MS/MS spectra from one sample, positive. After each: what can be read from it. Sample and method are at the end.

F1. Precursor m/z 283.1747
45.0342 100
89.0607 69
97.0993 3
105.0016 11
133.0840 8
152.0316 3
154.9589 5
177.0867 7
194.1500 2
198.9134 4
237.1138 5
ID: [M+H]+ of C12H26O7, probably Hexaethylene glycol, OCCOCCOCCOCCOCCOCCO. This scan alone may not settle the call. Elutes at 45.5 min.
Peaks: 45.0342 C2H5O+
Candidates for C12H26O7 [M+H]+, with the chance of each: 73% Hexaethylene glycol, OCCOCCOCCOCCOCCOCCO; 27% something else

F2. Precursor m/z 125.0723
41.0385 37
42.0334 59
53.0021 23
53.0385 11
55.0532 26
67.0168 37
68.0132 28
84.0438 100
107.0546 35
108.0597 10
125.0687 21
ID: Small ions: 68.0132 C3H2NO+, 53.0385 C4H5+, 42.0334 C2H4N+, 41.0385 C3H5+. Elutes at 45.5 min.

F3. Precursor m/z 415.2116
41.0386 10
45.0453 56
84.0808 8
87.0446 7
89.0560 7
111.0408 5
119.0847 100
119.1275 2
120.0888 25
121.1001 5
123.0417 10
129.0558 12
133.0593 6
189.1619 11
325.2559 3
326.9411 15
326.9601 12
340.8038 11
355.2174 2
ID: Tentative composition C24H31O6+. This scan alone may not settle the call. Elutes at 45.9 min.

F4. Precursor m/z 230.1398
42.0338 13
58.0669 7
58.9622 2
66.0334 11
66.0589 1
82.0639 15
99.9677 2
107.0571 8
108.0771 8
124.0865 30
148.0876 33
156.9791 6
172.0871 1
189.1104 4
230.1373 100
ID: Small ions: 66.0334 C4H4N+, 42.0338 C2H4N+. Elutes at 45.4 min.

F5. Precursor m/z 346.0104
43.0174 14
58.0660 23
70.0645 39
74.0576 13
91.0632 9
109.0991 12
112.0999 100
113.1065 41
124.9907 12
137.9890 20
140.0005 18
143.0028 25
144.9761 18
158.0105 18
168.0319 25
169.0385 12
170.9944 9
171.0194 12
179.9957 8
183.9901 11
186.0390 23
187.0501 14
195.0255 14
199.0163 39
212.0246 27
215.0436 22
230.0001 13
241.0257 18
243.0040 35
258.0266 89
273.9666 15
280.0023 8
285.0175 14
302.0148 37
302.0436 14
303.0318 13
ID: Small ions: 113.1065 C6H13N2+, 70.0645 C4H8N+, 58.0660 C3H8N+, 43.0174 C2H3O+. Often a marker: 70.0645 (proline immonium); isomers are possible. Elutes at 45.9 min.

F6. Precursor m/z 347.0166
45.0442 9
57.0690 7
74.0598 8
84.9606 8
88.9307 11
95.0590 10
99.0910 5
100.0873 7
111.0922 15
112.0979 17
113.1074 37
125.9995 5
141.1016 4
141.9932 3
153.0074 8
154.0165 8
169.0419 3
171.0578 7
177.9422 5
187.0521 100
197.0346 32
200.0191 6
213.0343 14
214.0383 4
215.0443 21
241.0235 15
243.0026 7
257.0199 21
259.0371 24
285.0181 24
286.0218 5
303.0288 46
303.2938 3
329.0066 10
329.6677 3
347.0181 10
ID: Small ions: 113.1074 C6H13N2+, 111.0922 C6H11N2+, 99.0910 C5H11N2+, 74.0598 C3H8NO+, 57.0690 C4H9+. Elutes at 45.7 min.

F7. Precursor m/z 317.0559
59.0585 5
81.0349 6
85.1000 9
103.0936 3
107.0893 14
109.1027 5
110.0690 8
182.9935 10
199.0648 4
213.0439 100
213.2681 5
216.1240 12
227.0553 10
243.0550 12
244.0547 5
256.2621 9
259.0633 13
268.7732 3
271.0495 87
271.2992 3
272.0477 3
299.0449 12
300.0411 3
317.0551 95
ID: Candidate ion formulas, none certain: C10H13N4O6S+ 0.44. Losses from the precursor: H2O to 299.0449, CH2O2 to 271.0495, C2H2O3 to 243.0550. Small ions: 85.1000 C6H13+. Elutes at 45.7 min.

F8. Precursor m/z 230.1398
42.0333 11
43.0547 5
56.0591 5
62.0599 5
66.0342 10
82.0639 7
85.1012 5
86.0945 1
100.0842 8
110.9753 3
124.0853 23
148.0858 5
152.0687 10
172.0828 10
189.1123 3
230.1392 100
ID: Ion formula C12H16N5+; adduct and structure open. This scan alone may not settle the call. Elutes at 45.9 min.

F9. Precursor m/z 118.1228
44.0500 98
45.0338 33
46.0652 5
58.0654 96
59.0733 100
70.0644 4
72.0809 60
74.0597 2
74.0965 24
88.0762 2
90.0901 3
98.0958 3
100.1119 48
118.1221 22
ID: [M+H]+ of C6H15NO, probably N,N-Diethylethanolamine, CCN(CC)CCO. Likely class: Organonitrogen compounds. Elutes at 45.2 min.
Peaks: 118.1221 C6H16NO+ precursor; 100.1119 C6H14N+ (H2O lost); 74.0965 C4H12N+ (C2H4O lost); 72.0809 C4H10N+ (C2H6O lost); 58.0654 C3H8N+ (C3H8O lost); 46.0652 C2H8N+ (C4H8O lost); 45.0338 C2H5O+ (C4H11N lost); 44.0500 C2H6N+ (C4H10O lost)
Candidates for C6H15NO [M+H]+, with the chance of each: 80% N,N-Diethylethanolamine, CCN(CC)CCO; 20% something else

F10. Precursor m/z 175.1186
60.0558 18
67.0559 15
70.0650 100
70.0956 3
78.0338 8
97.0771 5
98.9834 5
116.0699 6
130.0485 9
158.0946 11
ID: [M+H]+ of C6H14N4O2, probably Arginine, NC(N)=NCCCC(N)C(=O)O. Likely class: Carboxylic acids and derivatives. Elutes at 46.0 min.
Peaks: 116.0699 C5H10NO2+ (piece *CCCC(N)C(=O)O); 78.0338 C5H4N+ (CH11N3O2 lost); 70.0650 C4H8N+
Candidates for C6H14N4O2 [M+H]+, with the chance of each: 70% Arginine, NC(N)=NCCCC(N)C(=O)O; 30% something else

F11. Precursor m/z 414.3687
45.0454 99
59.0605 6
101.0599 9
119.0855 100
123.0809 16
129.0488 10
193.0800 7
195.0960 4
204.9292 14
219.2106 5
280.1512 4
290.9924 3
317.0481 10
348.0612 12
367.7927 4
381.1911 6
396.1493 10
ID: Candidate ion formulas, none certain: C23H48N3O3+ 0.30. Small ions: 123.0809 C8H11O+, 119.0855 C9H11+, 59.0605 C2H7N2+. Elutes at 45.6 min.

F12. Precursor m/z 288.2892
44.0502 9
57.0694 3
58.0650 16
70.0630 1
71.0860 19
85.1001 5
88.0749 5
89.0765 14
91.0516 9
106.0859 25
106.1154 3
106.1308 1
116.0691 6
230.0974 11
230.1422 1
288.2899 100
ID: Tentative composition C17H38NO2+. Elutes at 45.8 min.
Peaks: 288.2899 C17H38NO2+ precursor; 106.0859 C4H12NO2+; 88.0749 C4H10NO+; 85.1001 C6H13+; 71.0860 C5H11+; 58.0650 C3H8N+; 57.0694 C4H9+; 44.0502 C2H6N+
Candidates for C17H34O2 [M+NH4]+, with the chance of each: 30% Methyl hexadecanoate, CCCCCCCCCCCCCCCC(=O)OC; 18% FA 17:0, CCCCCCCCCCCCCCCCC(=O)O; 52% something else

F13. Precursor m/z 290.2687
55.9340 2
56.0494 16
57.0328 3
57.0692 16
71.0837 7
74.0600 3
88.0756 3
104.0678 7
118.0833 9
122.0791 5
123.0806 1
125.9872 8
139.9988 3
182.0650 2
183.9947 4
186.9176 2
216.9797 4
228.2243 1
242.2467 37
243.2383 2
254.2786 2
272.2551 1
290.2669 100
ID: C16H36NO3+; most likely C16H35NO3 as [M+H]+. No structure assigned. Elutes at 45.5 min.
Peaks: 290.2669 C16H36NO3+ precursor; 242.2467 C15H32NO+ (CH4O2 lost); 88.0756 C4H10NO+; 74.0600 C3H8NO+; 57.0692 C4H9+; 57.0328 C3H5O+; 56.0494 C3H6N+

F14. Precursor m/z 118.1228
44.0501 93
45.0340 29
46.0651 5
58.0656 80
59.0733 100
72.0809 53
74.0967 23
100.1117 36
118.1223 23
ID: [M+H]+ of C6H15NO, probably N,N-Diethylethanolamine, CCN(CC)CCO. Likely class: Organonitrogen compounds. Elutes at 45.7 min.
Peaks: 118.1223 C6H16NO+ precursor; 100.1117 C6H14N+ (H2O lost); 74.0967 C4H12N+ (C2H4O lost); 72.0809 C4H10N+ (C2H6O lost); 58.0656 C3H8N+ (C3H8O lost); 46.0651 C2H8N+ (C4H8O lost); 45.0340 C2H5O+ (C4H11N lost); 44.0501 C2H6N+ (C4H10O lost)
Candidates for C6H15NO [M+H]+, with the chance of each: 80% N,N-Diethylethanolamine, CCN(CC)CCO; 20% something else

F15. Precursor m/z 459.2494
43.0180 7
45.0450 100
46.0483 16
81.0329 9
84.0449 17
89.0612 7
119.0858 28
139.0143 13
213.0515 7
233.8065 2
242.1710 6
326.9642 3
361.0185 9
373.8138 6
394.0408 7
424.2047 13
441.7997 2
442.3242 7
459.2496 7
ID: Candidate ion formulas, none certain: C25H35N2O6+ 0.16. Small ions: 119.0858 C9H11+, 84.0449 C4H6NO+, 43.0180 C2H3O+. Often a marker: 84.0449 (glutamate or glutamine fragment); isomers are possible. Elutes at 45.4 min.

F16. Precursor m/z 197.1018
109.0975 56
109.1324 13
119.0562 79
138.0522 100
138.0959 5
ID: Tentative composition C6H14N4NaO2+. Elutes at 45.3 min.
Peaks: 138.0522 C5H9NNaO2+ (CH5N3 lost)
Candidates for C6H14N4O2 [M+Na]+, with the chance of each: 27% Arginine, NC(N)=NCCCC(N)C(=O)O; 73% something else

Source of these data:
Species: Homo sapiens
MS platform: 6545 Q-TOF LC/MS
Dose: 5 uL injection
Project: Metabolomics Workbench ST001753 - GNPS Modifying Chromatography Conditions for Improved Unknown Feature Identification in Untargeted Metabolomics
